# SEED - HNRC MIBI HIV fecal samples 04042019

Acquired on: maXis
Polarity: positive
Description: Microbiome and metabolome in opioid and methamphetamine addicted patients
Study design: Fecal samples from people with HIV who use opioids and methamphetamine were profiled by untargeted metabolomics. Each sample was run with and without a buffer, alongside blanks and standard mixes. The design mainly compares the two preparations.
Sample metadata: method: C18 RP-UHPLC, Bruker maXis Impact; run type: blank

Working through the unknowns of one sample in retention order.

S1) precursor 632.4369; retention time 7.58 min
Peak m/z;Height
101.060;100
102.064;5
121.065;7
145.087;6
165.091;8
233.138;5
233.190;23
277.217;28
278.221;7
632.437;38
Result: Tentatively CCCCCCCCc1ccc(OCCOCCOCCOCCOCCOCCOCCOCCC(=O)OCC)cc1 or a related isomer (C33H58O10, [M+NH4]+). Estimated probability 0.51.
Fragment ions: 632.437: C33H62NO10+ (precursor) | 277.217: C18H29O2+ | 233.138: C11H21O5+ | 145.087: C7H13O3+ | 121.065: C8H9O+ | 101.060: C5H9O2+
Chance of each structure for C33H58O10 [M+NH4]+: CCC(=O)OCCOCCOCCOCCOCCOCCOCCOCCOc1ccc(C(C)(C)CC(C)(C)C)cc1 (in silico): 8% | CCCCCCCCc1ccc(OCCOCCOCCOCCOCCOCCOCCOCCC(=O)OCC)cc1: 3% | something else: 89%

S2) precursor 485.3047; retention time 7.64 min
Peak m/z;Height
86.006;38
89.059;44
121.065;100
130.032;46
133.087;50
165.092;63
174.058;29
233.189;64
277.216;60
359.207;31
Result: Ion C25H45N2O5S+, likely [M+NH4]+ of C25H41NO5S; structure open. Estimated probability 0.80.
Fragment ions: 359.207: C22H31O2S+ (loss of C3H14N2O3) | 277.216: C18H29O2+ | 174.058: C7H12NO2S+ | 130.032: C5H8NOS+ | 121.065: C8H9O+ | 86.006: C3H4NS+

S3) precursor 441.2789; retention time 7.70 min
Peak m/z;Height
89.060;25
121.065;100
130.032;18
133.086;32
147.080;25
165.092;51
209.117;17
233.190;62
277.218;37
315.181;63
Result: Low-mass fragments fit 89.060 C4H9O2+. Often a marker: 89.060 (polyethylene glycol unit); isomers are possible.

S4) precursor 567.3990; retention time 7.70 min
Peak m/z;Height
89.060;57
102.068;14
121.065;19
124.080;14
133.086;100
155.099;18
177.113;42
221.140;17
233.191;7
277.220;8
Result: Low-mass fragments fit 89.060 C4H9O2+. Often a marker: 89.060 (polyethylene glycol unit); isomers are possible.

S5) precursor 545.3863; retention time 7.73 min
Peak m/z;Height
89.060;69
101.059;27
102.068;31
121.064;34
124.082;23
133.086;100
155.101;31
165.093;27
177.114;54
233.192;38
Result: Best ion formula, uncertain: C29H54NO8+. The selected precursor is its M+1 isotope peak. Estimated probability 0.85.

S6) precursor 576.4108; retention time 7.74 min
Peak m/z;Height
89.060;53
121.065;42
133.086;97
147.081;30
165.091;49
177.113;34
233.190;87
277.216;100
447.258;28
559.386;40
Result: Tentatively Anapoe-X-114, CC(C)(C)CC(C)(C)c1ccc(OCCOCCOCCOCCOCCOCCOCCOCCO)cc1 or a related isomer (C30H54O9, [M+NH4]+). Estimated probability 0.52.
Fragment ions: 559.386: C30H55O9+ (loss of NH3) | 447.258: C22H39O9+ (loss of C8H19N) | 277.216: C18H29O2+ | 121.065: C8H9O+ | 89.060: C4H9O2+
Chance of each structure for C30H54O9 [M+NH4]+: Anapoe-X-114, CC(C)(C)CC(C)(C)c1ccc(OCCOCCOCCOCCOCCOCCOCCOCCO)cc1: 32% | CCCCCCCCc1ccc(OCCOCCOCCOCCOCCOCCOCCOCCO)cc1: 11% | something else: 57%

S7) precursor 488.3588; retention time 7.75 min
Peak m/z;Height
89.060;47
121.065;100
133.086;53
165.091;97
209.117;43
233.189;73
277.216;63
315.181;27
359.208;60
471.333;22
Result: Tentatively CC(C)(C)CC(C)(C)c1ccc(OCCOCCOCCOCCOCCOCCO)cc1 or a related isomer (C26H46O7, [M+NH4]+). Estimated probability 0.52.
Fragment ions: 471.333: C26H47O7+ (loss of NH3) | 359.208: C18H31O7+ (loss of C8H19N) | 315.181: C16H27O6+ (loss of C10H23NO) | 209.117: C12H17O3+ | 121.065: C8H9O+
Chance of each structure for C26H46O7 [M+NH4]+: CC(C)(C)CC(C)(C)c1ccc(OCCOCCOCCOCCOCCOCCO)cc1: 40% | something else: 60%

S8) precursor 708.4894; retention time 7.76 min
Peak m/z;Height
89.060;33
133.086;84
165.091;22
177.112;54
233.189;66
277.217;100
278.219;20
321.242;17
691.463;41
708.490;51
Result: Ion C36H70NO12+, likely [M+NH4]+ of C36H66O12; structure open. Estimated probability 0.87.
Fragment ions: 708.490: C36H70NO12+ (precursor) | 691.463: C36H67O12+ (loss of NH3) | 321.242: C20H33O3+ | 277.217: C18H29O2+ | 89.060: C4H9O2+
Chance of each structure for C36H66O12 [M+NH4]+: Octoxynol-11, CC(C)(C)CC(C)(C)c1ccc(OCCOCCOCCOCCOCCOCCOCCOCCOCCOCCOCCO)cc1: 26% | CCCCCCCCc1ccc(OCCOCCOCCOCCOCCOCCOCCOCCOCCOCCOCCO)cc1: 20% | something else: 54%
